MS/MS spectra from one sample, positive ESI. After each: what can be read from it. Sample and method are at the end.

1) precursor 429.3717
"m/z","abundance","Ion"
"111.1200","4",""
"125.0595","6","C7H9O2+"
"137.0969","3",""
"137.1302","4",""
"138.1024","3",""
"149.1347","5",""
"165.0902","100","C10H13O2+"
"166.0905","4",""
"177.0901","11","C11H13O2+"
"190.1038","5",""
"191.1075","8",""
"192.1088","4",""
"203.0860","3",""
"205.1197","21",""
"219.1400","6",""
"343.2643","3",""
"427.3120","11",""
"427.3599","20",""
"429.3720","45","C29H49O2+ precursor"
Identity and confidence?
Tentative composition C29H49O2+. It comes off at 12.4 min.

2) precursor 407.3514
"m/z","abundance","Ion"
"97.1032","7",""
"107.0817","5",""
"113.1387","7",""
"114.0617","5",""
"123.1145","11",""
"124.0487","11",""
"124.1203","6",""
"125.0591","19","C7H9O2+"
"139.0771","11",""
"141.0536","58","C7H9O3+"
"161.0941","6",""
"163.0747","6","C10H11O2+"
"165.0899","23","C10H13O2+"
"166.1652","10",""
"168.0106","6",""
"169.1956","9",""
"173.0091","6",""
"173.1327","12","C13H17+"
"178.1773","7",""
"179.1066","9","C11H15O2+"
"191.1115","5",""
"217.1521","7",""
"220.1424","5",""
"237.1473","6","C14H21O3+ (C12H26 lost)"
"293.2052","5",""
"321.2399","9","C20H33O3+ (C6H14 lost)"
"331.2125","5",""
"333.0925","7",""
"353.3231","5",""
"371.3304","8","C26H43O+ (2 H2O lost)"
"389.3376","9",""
"405.1652","10",""
"405.1932","7",""
"405.2546","7",""
"405.3071","9",""
"407.3522","100","C26H47O3+ precursor"
Annotation?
Tentative composition C26H47O3+. It comes off at 12.3 min.
Ranked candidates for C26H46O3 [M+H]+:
- 14% 3-[(E)-docos-1-enyl]oxolane-2,5-dione, CCCCCCCCCCCCCCCCCCCCC=CC1CC(=O)OC1=O
- 86% something else

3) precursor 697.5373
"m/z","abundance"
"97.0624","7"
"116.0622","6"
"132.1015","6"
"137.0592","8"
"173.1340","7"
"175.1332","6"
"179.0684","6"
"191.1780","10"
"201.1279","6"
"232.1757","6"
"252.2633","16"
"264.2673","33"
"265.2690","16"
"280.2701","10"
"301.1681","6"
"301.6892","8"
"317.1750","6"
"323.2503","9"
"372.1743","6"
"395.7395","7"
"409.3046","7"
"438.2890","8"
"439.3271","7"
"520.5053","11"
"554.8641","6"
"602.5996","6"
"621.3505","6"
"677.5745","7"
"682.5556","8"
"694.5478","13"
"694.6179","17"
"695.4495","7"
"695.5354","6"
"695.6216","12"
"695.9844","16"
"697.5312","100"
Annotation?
Tentative composition C42H74NaO6+. This ion alone may not settle the call. It comes off at 12.5 min.

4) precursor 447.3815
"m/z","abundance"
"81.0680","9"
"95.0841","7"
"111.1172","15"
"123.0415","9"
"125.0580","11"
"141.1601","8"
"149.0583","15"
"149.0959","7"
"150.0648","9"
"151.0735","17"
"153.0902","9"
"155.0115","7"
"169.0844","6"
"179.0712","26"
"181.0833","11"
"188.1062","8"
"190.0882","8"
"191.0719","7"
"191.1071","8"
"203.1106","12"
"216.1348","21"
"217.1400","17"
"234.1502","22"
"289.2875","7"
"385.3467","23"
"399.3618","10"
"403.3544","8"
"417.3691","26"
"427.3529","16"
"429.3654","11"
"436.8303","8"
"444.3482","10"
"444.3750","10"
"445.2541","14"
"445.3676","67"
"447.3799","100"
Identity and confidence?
Tentative composition C29H51O3+. It comes off at 12.4 min.

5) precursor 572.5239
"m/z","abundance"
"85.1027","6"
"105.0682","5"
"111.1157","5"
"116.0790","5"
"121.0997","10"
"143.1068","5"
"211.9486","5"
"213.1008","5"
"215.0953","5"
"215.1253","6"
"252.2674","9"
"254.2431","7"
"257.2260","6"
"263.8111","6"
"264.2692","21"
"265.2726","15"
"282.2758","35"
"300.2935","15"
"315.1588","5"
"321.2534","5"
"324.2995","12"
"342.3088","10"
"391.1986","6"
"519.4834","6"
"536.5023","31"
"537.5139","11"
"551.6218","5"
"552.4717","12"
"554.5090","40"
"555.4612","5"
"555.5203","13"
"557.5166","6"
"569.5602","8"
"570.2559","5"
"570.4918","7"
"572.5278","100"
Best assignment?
Neutral losses: 2 H2O to 536.5023. Low-mass fragments fit 143.1068 C8H15O2+, 111.1157 C8H15+. It comes off at 12.3 min.

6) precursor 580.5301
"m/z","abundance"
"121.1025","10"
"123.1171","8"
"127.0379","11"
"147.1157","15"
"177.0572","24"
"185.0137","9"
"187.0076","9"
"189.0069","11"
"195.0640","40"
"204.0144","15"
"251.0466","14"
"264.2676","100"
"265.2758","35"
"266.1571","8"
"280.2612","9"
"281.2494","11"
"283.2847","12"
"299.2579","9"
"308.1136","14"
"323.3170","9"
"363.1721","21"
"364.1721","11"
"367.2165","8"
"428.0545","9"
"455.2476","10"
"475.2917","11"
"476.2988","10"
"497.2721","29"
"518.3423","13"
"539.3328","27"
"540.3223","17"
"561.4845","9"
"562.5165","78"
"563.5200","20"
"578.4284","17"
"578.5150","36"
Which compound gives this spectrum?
C36H70NO4+; most likely C36H69NO4 as [M+H]+. No structure assigned. It comes off at 12.5 min.

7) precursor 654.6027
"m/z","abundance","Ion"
"119.0846","3","C9H11+"
"121.0995","2",""
"125.1320","2","C9H17+"
"137.0993","2",""
"215.1703","2",""
"217.0991","2",""
"245.2229","2",""
"250.2526","2","C17H32N+"
"252.2720","2",""
"262.2516","26","C18H32N+"
"263.2388","8",""
"268.2605","2",""
"280.2246","2","C17H30NO2+"
"280.2634","24","C18H34NO+"
"281.2662","4",""
"298.2734","17","C18H36NO2+"
"299.2764","3",""
"313.2787","2",""
"316.2880","2",""
"356.3603","2",""
"357.2779","5","C24H37O2+"
"358.2523","2",""
"398.3595","2","C24H48NO3+"
"510.4602","18",""
"511.4502","3",""
"512.4709","2",""
"600.5835","2",""
"618.5831","8",""
"619.5857","5",""
"636.5897","35","C40H78NO4+ (H2O lost)"
"637.5943","16",""
"638.5945","4",""
"651.4787","6",""
"652.4622","2",""
"652.5121","2",""
"654.6018","100","C40H80NO5+ precursor"
Annotation?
C40H80NO5+; most likely C40H79NO5 as [M+H]+. No structure assigned. It comes off at 12.4 min.

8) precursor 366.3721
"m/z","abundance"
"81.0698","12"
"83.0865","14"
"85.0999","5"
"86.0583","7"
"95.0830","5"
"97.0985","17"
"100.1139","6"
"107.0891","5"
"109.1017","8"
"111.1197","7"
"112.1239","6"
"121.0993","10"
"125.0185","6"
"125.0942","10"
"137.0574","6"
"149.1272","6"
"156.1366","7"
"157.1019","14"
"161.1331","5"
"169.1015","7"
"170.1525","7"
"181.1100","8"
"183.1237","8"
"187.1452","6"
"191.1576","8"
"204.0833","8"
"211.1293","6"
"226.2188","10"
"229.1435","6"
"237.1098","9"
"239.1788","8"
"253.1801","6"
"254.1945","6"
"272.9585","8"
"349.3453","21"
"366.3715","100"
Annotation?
The ion is C24H48NO+. It comes off at 12.4 min.

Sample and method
Species: Mus musculus
Acquired on: Bruker impact HD (Q-TOF)
Preparation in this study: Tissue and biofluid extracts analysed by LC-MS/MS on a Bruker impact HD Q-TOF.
Time: embryonic day 17.5
Project: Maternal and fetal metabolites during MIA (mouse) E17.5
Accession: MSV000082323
